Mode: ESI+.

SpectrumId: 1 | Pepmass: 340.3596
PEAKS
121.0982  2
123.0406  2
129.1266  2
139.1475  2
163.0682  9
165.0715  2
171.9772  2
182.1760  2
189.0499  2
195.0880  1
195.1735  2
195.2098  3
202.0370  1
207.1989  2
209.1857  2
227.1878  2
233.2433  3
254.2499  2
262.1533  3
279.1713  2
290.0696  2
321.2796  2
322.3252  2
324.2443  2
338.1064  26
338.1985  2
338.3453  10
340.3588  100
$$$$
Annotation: Ion formula probably C22H46NO+. This scan alone may not settle the call. Observed at 6.3 min.

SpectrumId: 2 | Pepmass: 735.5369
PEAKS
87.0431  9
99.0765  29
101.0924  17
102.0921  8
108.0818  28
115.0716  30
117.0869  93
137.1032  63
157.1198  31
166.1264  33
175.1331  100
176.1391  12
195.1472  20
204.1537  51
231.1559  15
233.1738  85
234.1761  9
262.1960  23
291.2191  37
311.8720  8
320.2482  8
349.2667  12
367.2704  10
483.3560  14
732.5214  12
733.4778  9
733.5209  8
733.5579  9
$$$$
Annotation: Small ions: 108.0818 C7H10N+, 102.0921 C5H12NO+, 87.0431 C4H7O2+. Observed at 6.1 min.

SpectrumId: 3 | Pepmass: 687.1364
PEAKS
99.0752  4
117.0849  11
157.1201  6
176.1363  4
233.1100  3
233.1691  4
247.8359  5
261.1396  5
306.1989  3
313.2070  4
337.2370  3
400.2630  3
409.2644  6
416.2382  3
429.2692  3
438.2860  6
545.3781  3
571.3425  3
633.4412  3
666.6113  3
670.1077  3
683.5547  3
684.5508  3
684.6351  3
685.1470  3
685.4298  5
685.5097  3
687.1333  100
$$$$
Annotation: Precursor loses NH3 to 670.1077. Observed at 6.3 min.

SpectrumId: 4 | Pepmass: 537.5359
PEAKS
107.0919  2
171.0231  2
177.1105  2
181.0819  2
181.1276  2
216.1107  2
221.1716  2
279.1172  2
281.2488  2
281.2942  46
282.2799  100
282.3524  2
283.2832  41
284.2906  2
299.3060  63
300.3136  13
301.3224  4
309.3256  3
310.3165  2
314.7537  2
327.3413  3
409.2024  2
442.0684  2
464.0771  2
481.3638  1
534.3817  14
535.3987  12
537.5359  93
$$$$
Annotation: Tentatively N-[2-(hexadecanoylamino)ethyl]hexadecanamide, CCCCCCCCCCCCCCCC(=O)NCCNC(=O)CCCCCCCCCCCCCCC or a related isomer (C34H68N2O2, [M+H]+). Likely class: Fatty Acyls. Confidence 0.65. Observed at 6.0 min.
Candidates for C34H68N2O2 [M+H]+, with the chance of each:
N-[2-(hexadecanoylamino)ethyl]hexadecanamide, CCCCCCCCCCCCCCCC(=O)NCCNC(=O)CCCCCCCCCCCCCCC, p=65%
something else, p=35%
Annotated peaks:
281.2942 = C18H37N2+
282.2799 = C18H36NO+
299.3060 = C18H39N2O+
537.5359 = C34H69N2O2+ precursor

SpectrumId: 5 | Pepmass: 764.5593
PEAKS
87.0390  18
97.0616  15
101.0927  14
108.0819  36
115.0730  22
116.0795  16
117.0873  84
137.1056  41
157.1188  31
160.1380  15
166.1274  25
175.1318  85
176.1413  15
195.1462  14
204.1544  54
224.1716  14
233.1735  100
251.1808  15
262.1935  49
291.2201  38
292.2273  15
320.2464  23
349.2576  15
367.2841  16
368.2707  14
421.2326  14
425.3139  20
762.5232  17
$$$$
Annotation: Tentatively the lipid HexCer 36:2;O3 (C42H79NO9, [M+Na]+). Another ion of the same compound would help confirm this. Confidence 0.58. Observed at 6.2 min.
Annotated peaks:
97.0616 = C4H10NaO+
108.0819 = C7H10N+
175.1318 = C9H19O3+
233.1735 = C12H25O4+
251.1808 = C19H23+
292.2273 = C18H30NO2+
349.2576 = C18H37O6+

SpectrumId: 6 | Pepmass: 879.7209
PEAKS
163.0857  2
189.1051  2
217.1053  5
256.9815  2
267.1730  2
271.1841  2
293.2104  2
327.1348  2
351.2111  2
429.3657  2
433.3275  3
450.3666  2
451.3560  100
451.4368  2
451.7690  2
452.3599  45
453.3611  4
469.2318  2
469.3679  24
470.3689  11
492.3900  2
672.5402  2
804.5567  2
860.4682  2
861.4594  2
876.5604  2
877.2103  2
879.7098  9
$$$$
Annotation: Ion formula probably C58H96NaO4+. Likely class: Steroids and steroid derivatives. Confidence 0.88. Observed at 6.1 min.

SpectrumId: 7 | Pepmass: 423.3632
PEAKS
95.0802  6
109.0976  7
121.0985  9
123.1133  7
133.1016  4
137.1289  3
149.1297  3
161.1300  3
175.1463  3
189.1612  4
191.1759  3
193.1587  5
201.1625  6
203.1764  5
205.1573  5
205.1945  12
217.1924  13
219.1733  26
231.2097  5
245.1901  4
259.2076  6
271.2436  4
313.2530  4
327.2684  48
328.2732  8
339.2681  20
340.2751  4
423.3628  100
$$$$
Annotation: Ion C30H47O+, likely [M+H]+ of C30H46O; structure open. Confidence 0.84. Observed at 6.0 min.
Annotated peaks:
133.1016 = C10H13+
161.1300 = C12H17+
175.1463 = C13H19+
189.1612 = C14H21+
193.1587 = C13H21O+
201.1625 = C15H21+
203.1764 = C15H23+
205.1573 = C14H21O+
205.1945 = C15H25+
217.1924 = C16H25+
219.1733 = C15H23O+
231.2097 = C17H27+
245.1901 = C17H25O+
271.2436 = C20H31+
313.2530 = C22H33O+
327.2684 = C23H35O+ (C7H12 lost)
339.2681 = C24H35O+ (C6H12 lost)
423.3628 = C30H47O+ precursor

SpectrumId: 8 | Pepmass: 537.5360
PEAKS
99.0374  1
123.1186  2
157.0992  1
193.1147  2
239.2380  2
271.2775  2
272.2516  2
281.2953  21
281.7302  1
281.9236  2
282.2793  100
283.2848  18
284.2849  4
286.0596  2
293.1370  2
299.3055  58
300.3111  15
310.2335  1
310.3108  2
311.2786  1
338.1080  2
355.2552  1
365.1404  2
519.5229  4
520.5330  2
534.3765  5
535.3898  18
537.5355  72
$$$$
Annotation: Tentatively N-[2-(hexadecanoylamino)ethyl]hexadecanamide, CCCCCCCCCCCCCCCC(=O)NCCNC(=O)CCCCCCCCCCCCCCC or a related isomer (C34H68N2O2, [M+H]+). Likely class: Fatty Acyls. Confidence 0.65. Observed at 6.0 min.
Candidates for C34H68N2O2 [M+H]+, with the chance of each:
N-[2-(hexadecanoylamino)ethyl]hexadecanamide, CCCCCCCCCCCCCCCC(=O)NCCNC(=O)CCCCCCCCCCCCCCC, p=65%
something else, p=35%
Annotated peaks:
281.2953 = C18H37N2+
282.2793 = C18H36NO+
299.3055 = C18H39N2O+
537.5355 = C34H69N2O2+ precursor

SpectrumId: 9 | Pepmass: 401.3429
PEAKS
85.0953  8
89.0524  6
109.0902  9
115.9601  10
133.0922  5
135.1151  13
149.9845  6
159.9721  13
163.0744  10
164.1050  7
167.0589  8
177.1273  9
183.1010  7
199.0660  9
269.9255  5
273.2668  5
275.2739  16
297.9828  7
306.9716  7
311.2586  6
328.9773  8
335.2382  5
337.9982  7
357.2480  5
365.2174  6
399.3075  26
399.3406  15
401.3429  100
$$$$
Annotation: Ion formula probably C27H45O2+. This scan alone may not settle the call. Observed at 6.1 min.

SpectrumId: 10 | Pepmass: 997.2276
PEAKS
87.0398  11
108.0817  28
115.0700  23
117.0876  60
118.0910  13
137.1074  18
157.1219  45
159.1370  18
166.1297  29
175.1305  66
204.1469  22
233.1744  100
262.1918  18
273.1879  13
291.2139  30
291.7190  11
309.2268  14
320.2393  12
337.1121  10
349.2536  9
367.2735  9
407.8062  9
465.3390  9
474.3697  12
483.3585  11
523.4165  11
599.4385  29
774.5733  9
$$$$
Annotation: Small ions: 137.1074 C8H13N2+, 108.0817 C7H10N+. Observed at 6.3 min.

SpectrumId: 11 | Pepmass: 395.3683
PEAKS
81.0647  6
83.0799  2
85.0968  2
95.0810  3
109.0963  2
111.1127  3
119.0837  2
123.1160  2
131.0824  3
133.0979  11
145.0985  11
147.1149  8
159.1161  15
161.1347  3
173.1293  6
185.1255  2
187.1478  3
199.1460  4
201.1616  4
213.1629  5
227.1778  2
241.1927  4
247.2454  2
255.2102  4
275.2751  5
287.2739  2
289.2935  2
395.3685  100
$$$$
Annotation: Ion formula C29H47+; adduct and structure open. This scan alone may not settle the call. Observed at 6.0 min.

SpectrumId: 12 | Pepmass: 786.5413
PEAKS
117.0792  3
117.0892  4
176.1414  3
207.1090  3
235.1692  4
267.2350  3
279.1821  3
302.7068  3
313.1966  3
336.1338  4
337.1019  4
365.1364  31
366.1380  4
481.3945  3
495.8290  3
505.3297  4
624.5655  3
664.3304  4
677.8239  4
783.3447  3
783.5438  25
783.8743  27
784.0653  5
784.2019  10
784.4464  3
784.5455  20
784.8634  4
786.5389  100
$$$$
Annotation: Ion formula probably C46H77NO7P+. Another ion of the same compound would help confirm this. Observed at 6.2 min.

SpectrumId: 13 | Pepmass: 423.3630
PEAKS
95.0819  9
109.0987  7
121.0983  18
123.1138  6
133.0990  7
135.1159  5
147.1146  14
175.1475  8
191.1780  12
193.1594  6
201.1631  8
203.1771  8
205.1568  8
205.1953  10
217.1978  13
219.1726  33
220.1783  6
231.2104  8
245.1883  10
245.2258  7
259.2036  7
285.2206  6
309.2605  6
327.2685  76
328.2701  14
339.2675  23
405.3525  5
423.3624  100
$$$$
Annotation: Ion C30H47O+, likely [M+H]+ of C30H46O; structure open. Confidence 0.84. Observed at 6.0 min.
Annotated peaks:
133.0990 = C10H13+
135.1159 = C10H15+
147.1146 = C11H15+
175.1475 = C13H19+
191.1780 = C14H23+
193.1594 = C13H21O+
201.1631 = C15H21+
203.1771 = C15H23+
205.1568 = C14H21O+
205.1953 = C15H25+
219.1726 = C15H23O+
231.2104 = C17H27+
245.1883 = C17H25O+
245.2258 = C18H29+
259.2036 = C18H27O+
285.2206 = C20H29O+
327.2685 = C23H35O+ (C7H12 lost)
339.2675 = C24H35O+ (C6H12 lost)
405.3525 = C30H45+ (H2O lost)
423.3624 = C30H47O+ precursor

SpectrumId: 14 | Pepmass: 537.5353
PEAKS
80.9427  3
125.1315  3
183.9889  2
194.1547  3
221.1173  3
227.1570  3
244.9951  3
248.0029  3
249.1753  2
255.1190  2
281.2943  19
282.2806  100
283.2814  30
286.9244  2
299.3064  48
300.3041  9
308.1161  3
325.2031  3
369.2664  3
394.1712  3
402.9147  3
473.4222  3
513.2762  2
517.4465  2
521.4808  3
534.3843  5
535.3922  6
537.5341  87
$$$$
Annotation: Tentatively N-[2-(hexadecanoylamino)ethyl]hexadecanamide, CCCCCCCCCCCCCCCC(=O)NCCNC(=O)CCCCCCCCCCCCCCC or a related isomer (C34H68N2O2, [M+H]+). Likely class: Fatty Acyls. Confidence 0.64. Observed at 6.0 min.
Candidates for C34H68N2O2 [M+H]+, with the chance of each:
N-[2-(hexadecanoylamino)ethyl]hexadecanamide, CCCCCCCCCCCCCCCC(=O)NCCNC(=O)CCCCCCCCCCCCCCC, p=64%
something else, p=36%
Annotated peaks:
281.2943 = C18H37N2+
282.2806 = C18H36NO+
299.3064 = C18H39N2O+
537.5341 = C34H69N2O2+ precursor

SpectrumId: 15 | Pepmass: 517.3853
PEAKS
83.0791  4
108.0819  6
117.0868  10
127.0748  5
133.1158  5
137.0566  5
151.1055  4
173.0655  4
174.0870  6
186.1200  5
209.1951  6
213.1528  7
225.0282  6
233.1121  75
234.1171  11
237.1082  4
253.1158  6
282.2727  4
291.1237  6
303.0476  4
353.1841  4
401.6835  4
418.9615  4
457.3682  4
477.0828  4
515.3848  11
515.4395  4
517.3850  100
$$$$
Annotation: Small ions: 151.1055 C5H15N2O3+, 108.0819 C7H10N+. Observed at 6.2 min.

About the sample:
Species: Homo sapiens
Acquired on: maXis
Clinical group: healthy
Material: skin
Dataset: DrugMetabolism
